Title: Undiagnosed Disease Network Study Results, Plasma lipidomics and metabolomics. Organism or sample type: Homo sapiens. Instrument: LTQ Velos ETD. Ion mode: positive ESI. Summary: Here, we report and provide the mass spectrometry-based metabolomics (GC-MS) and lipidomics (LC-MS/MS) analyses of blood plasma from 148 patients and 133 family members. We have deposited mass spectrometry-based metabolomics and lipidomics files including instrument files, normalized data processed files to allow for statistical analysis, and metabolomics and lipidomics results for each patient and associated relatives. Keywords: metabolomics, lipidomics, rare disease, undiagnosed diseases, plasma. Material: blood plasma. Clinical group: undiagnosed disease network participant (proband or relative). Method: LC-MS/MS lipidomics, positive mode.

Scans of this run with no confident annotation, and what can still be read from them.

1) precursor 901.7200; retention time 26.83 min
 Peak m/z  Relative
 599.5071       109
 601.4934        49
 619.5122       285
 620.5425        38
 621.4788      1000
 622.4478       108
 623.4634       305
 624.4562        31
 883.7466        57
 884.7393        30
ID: Ion formula C57H98NaO6+; adduct and structure open. A better scan would help confirm this.

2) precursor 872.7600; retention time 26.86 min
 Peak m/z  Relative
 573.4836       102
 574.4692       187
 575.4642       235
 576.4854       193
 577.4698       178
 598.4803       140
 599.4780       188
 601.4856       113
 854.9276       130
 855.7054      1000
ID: Ion formula C55H100NO6+; adduct and structure open. What was isolated is the M+2 isotope of that ion.

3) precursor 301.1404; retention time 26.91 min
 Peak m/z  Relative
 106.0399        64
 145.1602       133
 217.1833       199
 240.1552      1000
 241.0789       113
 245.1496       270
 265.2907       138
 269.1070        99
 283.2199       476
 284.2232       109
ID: Best ion formula, uncertain: C16H22NaO4+. Another ion of the same compound would help confirm this. Some main peaks are unassigned, so the spectrum may be mixed.

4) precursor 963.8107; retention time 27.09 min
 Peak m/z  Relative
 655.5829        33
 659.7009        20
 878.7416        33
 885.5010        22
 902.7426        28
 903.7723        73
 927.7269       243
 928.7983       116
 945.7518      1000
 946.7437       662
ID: Best ion formula, uncertain: C61H107N2O6+. Another ion of the same compound would help confirm this. Some main peaks are unassigned, so the spectrum may be mixed.

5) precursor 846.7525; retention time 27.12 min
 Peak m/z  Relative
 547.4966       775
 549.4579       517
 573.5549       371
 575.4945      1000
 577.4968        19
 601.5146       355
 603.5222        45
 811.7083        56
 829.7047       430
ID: Best ion formula, uncertain: C53H100NO6+.

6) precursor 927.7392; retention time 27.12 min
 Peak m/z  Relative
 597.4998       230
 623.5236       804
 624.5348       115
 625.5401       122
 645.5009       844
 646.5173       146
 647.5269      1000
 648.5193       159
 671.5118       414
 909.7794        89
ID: Ion C59H100NaO6+, likely [M+Na]+ of C59H100O6; structure open. Likely class: Glycerolipids. A better scan would help confirm this.
Annotated peaks: 597.4998: C41H66NaO+ | 647.5269: C40H71O6+

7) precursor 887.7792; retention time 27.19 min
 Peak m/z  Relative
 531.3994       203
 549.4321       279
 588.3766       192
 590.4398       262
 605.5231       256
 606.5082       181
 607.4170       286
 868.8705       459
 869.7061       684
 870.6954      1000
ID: Best ion formula, uncertain: C55H103N2O6+. Another ion of the same compound would help confirm this. Some main peaks are unassigned, so the spectrum may be mixed.

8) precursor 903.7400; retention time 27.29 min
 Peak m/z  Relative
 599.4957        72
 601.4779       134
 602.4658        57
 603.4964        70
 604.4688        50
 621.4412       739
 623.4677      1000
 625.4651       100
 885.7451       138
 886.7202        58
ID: Ion formula C57H100NaO6+; adduct and structure open. A better scan would help confirm this.

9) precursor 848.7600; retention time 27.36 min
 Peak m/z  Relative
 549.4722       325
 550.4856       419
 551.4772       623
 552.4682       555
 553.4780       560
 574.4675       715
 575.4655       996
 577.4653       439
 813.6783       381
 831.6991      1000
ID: Best ion formula, uncertain: C53H100NO6+. What was isolated is the M+2 isotope of that ion.

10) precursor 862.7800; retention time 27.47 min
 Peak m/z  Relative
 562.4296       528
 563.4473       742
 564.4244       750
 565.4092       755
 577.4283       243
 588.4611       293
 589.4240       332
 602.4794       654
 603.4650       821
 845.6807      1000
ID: Best ion formula, uncertain: C54H102NO6+. What was isolated is the M+2 isotope of that ion.

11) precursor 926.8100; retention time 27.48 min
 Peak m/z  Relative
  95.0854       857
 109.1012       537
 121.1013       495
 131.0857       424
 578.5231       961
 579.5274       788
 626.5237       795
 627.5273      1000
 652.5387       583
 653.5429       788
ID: Ion formula C59H106NO6+; adduct and structure open. What was isolated is the M+2 isotope of that ion.

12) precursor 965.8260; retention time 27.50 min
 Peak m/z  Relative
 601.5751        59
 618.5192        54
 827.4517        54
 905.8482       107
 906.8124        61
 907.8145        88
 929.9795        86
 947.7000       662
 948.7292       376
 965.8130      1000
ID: Best ion formula, uncertain: C61H109N2O6+. Another ion of the same compound would help confirm this.

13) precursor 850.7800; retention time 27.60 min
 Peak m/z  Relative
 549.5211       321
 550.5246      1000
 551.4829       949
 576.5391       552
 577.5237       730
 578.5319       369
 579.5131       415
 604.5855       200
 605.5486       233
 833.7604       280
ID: Best ion formula, uncertain: C53H102NO6+. What was isolated is the M+2 isotope of that ion.

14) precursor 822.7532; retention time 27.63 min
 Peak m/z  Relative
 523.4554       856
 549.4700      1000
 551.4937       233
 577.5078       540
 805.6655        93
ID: Best ion formula, uncertain: C51H100NO6+.

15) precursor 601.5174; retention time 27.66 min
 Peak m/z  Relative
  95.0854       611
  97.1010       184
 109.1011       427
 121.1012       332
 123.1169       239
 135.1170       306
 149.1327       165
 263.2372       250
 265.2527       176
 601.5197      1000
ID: Ion C39H69O4+, likely [M+H-H2O]+ of C39H70O5; structure open.
Annotated peaks: 95.0854: C7H11+ | 97.1010: C7H13+ | 109.1011: C8H13+ | 121.1012: C9H13+ | 123.1169: C9H15+ | 135.1170: C10H15+ | 149.1327: C11H17+ | 263.2372: C18H31O+ | 265.2527: C18H33O+ | 601.5197: C39H69O4+ (precursor)
